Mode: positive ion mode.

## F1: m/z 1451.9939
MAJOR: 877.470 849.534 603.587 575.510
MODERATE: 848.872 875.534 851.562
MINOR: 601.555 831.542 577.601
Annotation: Ion formula probably C79H146NaO17P2+. A better scan would help confirm this. Much of the strong signal is not assigned to this ion. RT 1543 s.

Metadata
Organism: Homo sapiens
Instrument: LTQ Orbitrap Velos
Time: 48 h
Treatment: viral protein orf9b plasmid
Strain: HEK293T
Material: cells
Project: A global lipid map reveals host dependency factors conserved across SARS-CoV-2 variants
